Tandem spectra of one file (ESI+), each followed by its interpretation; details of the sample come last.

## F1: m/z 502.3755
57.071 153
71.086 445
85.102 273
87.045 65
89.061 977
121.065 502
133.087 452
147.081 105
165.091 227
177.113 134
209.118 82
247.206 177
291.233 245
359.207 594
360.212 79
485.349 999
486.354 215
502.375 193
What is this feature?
[M+NH4]+ of C27H48O7; a weak lead is CCCCCCCCCc1ccc(OCCOCCOCCOCCOCCOCCO)cc1 or something close to it. Likely class: Benzene and substituted derivatives. tR 3.5 min.
Candidates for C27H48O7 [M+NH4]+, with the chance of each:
  0.21 CCCCCCC(C)(C)c1ccc(OCCOCCOCCOCCOCCOCCO)cc1
  0.14 CCCCCCCCCc1ccc(OCCOCCOCCOCCOCCOCCO)cc1
  0.65 something else
Peak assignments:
  502.375: C27H52NO7+ precursor
  485.349: C27H49O7+ loss of NH3
  359.207: C18H31O7+ loss of C9H21N
  247.206: C17H27O+
  209.118: C12H17O3+
  165.091: C10H13O2+
  147.081: C10H11O+
  121.065: C8H9O+
  87.045: C4H7O2+
  85.102: C6H13+
  71.086: C5H11+
  57.071: C4H9+

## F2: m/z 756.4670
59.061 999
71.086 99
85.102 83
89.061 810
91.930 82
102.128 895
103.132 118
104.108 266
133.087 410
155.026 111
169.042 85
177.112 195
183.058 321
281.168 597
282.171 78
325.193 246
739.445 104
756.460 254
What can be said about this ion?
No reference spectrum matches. No formula scored well. Precursor loses NH3 to 739.445. By mass alone: 104.108 C5H14NO+, 102.128 C6H16N+, 89.061 C4H9O2+, 85.102 C6H13+, 71.086 C5H11+, 59.061 C2H7N2+. tR 3.5 min.

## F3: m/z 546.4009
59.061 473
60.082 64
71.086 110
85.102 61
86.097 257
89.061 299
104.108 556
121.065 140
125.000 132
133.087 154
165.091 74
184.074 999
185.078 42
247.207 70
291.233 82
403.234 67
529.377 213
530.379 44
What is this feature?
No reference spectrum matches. No formula scored well. Precursor loses NH3 to 529.377. By mass alone: 104.108 C5H14NO+, 89.061 C4H9O2+, 86.097 C5H12N+, 85.102 C6H13+, 71.086 C5H11+, 60.082 C3H10N+, 59.061 C2H7N2+. tR 3.5 min.

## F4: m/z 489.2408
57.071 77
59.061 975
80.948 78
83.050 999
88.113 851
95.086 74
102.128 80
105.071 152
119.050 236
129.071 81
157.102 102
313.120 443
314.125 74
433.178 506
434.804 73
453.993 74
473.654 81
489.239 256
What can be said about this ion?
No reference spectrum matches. No formula scored well. Precursor loses C4H8 to 433.178. By mass alone: 157.102 C12H13+, 129.071 C10H9+, 105.071 C8H9+, 102.128 C6H16N+, 95.086 C7H11+, 88.113 C5H14N+, 59.061 C2H7N2+, 57.071 C4H9+. tR 3.5 min.

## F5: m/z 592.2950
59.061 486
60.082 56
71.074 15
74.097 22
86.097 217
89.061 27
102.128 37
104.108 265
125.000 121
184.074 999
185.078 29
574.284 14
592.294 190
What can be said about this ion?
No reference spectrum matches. No formula scored well. By mass alone: 104.108 C5H14NO+, 86.097 C5H12N+, 60.082 C3H10N+, 59.061 C2H7N2+. tR 3.6 min.

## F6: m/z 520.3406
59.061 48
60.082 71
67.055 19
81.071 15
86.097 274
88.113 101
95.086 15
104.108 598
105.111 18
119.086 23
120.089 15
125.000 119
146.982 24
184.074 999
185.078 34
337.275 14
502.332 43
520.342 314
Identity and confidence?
Ion C26H51NO7P+, likely [M+H]+ of C26H50NO7P; structure open. Likely class: Glycerophospholipids. tR 3.6 min.
Peak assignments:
  520.342: C26H51NO7P+ precursor
  502.332: C26H49NO6P+ loss of H2O
  125.000: C2H6O4P+
  104.108: C5H14NO+
  88.113: C5H14N+
  86.097: C5H12N+
  60.082: C3H10N+

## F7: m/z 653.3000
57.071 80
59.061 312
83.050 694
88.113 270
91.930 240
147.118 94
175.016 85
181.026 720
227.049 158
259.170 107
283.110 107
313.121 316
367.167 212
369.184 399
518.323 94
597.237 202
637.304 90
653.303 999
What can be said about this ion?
Best ion formula, uncertain: C33H51O9P2+. This ion alone may not settle the call. tR 3.6 min.
Peak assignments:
  653.303: C33H51O9P2+ precursor
  518.323: C30H47O5P+•
  369.184: C19H30O5P+
  313.121: C15H22O5P+
  283.110: C14H20O4P+
  259.170: C17H23O2+
  227.049: C10H12O4P+
  181.026: C5H10O5P+
  175.016: C6H8O4P+
  147.118: C11H15+
  83.050: C5H7O+
  57.071: C4H9+

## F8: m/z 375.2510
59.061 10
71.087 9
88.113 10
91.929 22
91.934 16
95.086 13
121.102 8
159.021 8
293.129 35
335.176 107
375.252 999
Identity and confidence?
Ion formula C21H36NaO4+; adduct and structure open. This ion alone may not settle the call. tR 3.6 min.

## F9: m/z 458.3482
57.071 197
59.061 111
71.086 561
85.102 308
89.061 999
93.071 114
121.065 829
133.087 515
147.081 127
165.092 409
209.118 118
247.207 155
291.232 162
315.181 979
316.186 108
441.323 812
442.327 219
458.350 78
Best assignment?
[M+NH4]+ of C25H44O6; a weak lead is CCCCCCCCCc1ccc(OCCOCCOCCOCCOCCO)cc1 or something close to it. tR 3.6 min.
Candidates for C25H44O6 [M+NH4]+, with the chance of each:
  0.28 CCCCCCC(C)(C)c1ccc(OCCOCCOCCOCCOCCO)cc1
  0.14 CCCCCCCCCc1ccc(OCCOCCOCCOCCOCCO)cc1
  0.58 something else
Peak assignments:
  458.350: C25H48NO6+ precursor
  441.323: C25H45O6+ loss of NH3
  315.181: C16H27O6+ loss of C9H21N
  247.207: C17H27O+
  209.118: C12H17O3+
  165.092: C10H13O2+
  147.081: C10H11O+
  121.065: C8H9O+
  93.071: C7H9+
  85.102: C6H13+
  71.086: C5H11+
  57.071: C4H9+

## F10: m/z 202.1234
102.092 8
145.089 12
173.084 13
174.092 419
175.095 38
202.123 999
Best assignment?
[M+H]+ of C13H15NO; best candidate, uncertain: 6-ethoxy-2,4-dimethylquinoline, CCOc1ccc2nc(C)cc(C)c2c1. tR 3.6 min.
Candidates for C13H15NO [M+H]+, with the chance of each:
  0.67 6-ethoxy-2,4-dimethylquinoline, CCOc1ccc2nc(C)cc(C)c2c1
  0.33 something else
Peak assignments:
  202.123: C13H16NO+ precursor
  174.092: C11H12NO+ loss of C2H4

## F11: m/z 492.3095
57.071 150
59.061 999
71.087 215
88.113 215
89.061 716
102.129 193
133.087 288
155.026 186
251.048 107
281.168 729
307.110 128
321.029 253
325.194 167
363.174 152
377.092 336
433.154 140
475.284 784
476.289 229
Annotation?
Best ion formula, uncertain: C25H47ClNO6+. tR 3.6 min.

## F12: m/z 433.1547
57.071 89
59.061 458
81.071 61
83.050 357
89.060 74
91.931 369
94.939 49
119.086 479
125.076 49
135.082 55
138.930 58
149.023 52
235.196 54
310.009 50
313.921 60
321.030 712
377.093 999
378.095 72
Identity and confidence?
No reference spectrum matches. Tentative formulas, best first: C20H25N4O5S+ 0.22; C28H21N2O3+ 0.08. Precursor loses C4H8 to 377.093. By mass alone: 119.086 C9H11+, 89.060 C4H9O2+, 81.071 C6H9+, 59.061 C2H7N2+, 57.071 C4H9+. tR 3.7 min.

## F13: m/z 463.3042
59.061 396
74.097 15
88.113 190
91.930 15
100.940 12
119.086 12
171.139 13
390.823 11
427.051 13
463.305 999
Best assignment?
Ion formula C25H44NaO6+; adduct and structure open. This ion alone may not settle the call. tR 3.7 min.

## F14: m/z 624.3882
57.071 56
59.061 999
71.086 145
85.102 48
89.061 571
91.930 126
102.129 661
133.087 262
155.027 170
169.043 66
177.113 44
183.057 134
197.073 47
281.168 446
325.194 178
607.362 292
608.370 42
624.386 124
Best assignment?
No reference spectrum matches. Tentative formulas, best first: C32H54N3O9+ 0.36. Precursor loses NH3 to 607.362. By mass alone: 102.129 C6H16N+, 89.061 C4H9O2+, 71.086 C5H11+, 59.061 C2H7N2+, 57.071 C4H9+. tR 3.7 min.

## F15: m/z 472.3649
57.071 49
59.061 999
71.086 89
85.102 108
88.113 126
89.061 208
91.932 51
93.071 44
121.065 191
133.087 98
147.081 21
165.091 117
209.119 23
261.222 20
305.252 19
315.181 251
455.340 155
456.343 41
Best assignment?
Ion C26H50NO6+, likely [M+NH4]+ of C26H46O6; structure open. tR 3.7 min.
Peak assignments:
  455.340: C26H47O6+ loss of NH3
  315.181: C16H27O6+ loss of C10H23N
  165.091: C10H13O2+
  121.065: C8H9O+
  93.071: C7H9+
  85.102: C6H13+
  71.086: C5H11+
  57.071: C4H9+

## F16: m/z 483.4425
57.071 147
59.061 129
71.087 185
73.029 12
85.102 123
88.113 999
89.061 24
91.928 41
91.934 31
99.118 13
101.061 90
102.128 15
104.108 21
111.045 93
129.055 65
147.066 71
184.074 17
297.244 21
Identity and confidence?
Ion formula C30H59O4+; adduct and structure open. A better scan would help confirm this. Much of the strong signal is not assigned to this ion. tR 3.7 min.

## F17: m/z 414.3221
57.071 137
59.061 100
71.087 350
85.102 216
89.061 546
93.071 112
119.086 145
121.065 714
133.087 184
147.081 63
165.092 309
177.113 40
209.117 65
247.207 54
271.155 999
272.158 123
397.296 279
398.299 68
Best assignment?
Ion C23H44NO5+, likely [M+NH4]+ of C23H40O5; structure open. tR 3.7 min.
Candidates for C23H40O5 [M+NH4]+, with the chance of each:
  0.30 CCCCCCC(C)(C)c1ccc(OCCOCCOCCOCCO)cc1
  0.70 something else
Peak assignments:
  397.296: C23H41O5+ loss of NH3
  271.155: C14H23O5+ loss of C9H21N
  209.117: C12H17O3+
  165.092: C10H13O2+
  147.081: C10H11O+
  121.065: C8H9O+
  119.086: C9H11+
  93.071: C7H9+
  85.102: C6H13+
  71.087: C5H11+
  57.071: C4H9+

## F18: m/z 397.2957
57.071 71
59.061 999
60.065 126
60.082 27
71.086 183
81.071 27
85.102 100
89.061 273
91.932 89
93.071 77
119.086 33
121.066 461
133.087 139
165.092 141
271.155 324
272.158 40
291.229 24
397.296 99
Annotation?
Ion formula C23H41O5+; adduct and structure open. tR 3.7 min.
Peak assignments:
  397.296: C23H41O5+ precursor
  271.155: C14H23O5+ loss of C9H18
  165.092: C10H13O2+
  121.066: C8H9O+
  93.071: C7H9+
  85.102: C6H13+
  71.086: C5H11+
  57.071: C4H9+

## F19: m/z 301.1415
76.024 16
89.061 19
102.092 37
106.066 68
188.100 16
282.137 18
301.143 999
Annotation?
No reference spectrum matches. No formula scored well. By mass alone: 106.066 C7H8N+, 89.061 C4H9O2+. tR 3.8 min.

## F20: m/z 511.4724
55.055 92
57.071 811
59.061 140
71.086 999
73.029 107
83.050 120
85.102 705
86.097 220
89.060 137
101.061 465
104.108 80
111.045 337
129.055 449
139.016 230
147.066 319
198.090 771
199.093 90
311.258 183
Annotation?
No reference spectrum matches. No formula scored well. By mass alone: 104.108 C5H14NO+, 89.060 C4H9O2+, 86.097 C5H12N+, 85.102 C6H13+, 73.029 C3H5O2+, 71.086 C5H11+, 59.061 C2H7N2+, 57.071 C4H9+, 55.055 C4H7+. tR 3.8 min.

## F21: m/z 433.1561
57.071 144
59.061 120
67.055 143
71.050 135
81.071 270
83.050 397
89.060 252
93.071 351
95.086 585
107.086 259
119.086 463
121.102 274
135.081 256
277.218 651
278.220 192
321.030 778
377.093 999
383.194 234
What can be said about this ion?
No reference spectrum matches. No formula scored well. Precursor loses C4H8 to 377.093. By mass alone: 121.102 C9H13+, 119.086 C9H11+, 107.086 C8H11+, 95.086 C7H11+, 93.071 C7H9+, 89.060 C4H9O2+, 81.071 C6H9+, 67.055 C5H7+, 59.061 C2H7N2+, 57.071 C4H9+. tR 3.9 min.

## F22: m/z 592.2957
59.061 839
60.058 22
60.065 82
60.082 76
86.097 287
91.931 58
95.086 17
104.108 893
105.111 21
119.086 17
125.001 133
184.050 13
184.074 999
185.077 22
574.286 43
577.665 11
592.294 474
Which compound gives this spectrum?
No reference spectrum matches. No formula scored well. By mass alone: 104.108 C5H14NO+, 86.097 C5H12N+, 60.082 C3H10N+, 59.061 C2H7N2+. tR 3.9 min.

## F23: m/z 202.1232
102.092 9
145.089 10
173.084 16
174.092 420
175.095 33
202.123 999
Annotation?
[M+H]+ of C13H15NO; best candidate, uncertain: 6-ethoxy-2,4-dimethylquinoline, CCOc1ccc2nc(C)cc(C)c2c1. tR 3.9 min.
Candidates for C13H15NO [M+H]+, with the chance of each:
  0.67 6-ethoxy-2,4-dimethylquinoline, CCOc1ccc2nc(C)cc(C)c2c1
  0.33 something else
Peak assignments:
  202.123: C13H16NO+ precursor
  174.092: C11H12NO+ loss of C2H4

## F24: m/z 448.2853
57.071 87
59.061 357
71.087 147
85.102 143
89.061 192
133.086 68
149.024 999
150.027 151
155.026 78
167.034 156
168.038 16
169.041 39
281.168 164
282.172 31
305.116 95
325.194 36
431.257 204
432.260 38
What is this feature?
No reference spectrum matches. No formula scored well. By mass alone: 89.061 C4H9O2+, 85.102 C6H13+, 71.087 C5H11+, 59.061 C2H7N2+, 57.071 C4H9+. tR 3.9 min.

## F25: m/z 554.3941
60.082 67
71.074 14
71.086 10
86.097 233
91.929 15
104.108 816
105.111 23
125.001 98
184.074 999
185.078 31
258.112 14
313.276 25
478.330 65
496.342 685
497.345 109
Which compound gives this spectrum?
Ion C26H57N3O7P+, likely [M+NH4]+ of C26H53N2O7P; structure open. tR 3.9 min.
Peak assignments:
  496.342: C24H51NO7P+ loss of C2H6N2
  478.330: C24H49NO6P+ loss of C2H8N2O
  125.001: C2H6O4P+
  104.108: C5H14NO+
  86.097: C5H12N+
  60.082: C3H10N+

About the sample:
Sample origin: Homo sapiens
MS platform: Q-Exactive
Preparation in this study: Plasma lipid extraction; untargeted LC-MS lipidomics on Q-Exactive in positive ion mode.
Clinical group: early-stage lung cancer
Method: positive mode LC-MS, Q-Exactive
Material: plasma
Dataset: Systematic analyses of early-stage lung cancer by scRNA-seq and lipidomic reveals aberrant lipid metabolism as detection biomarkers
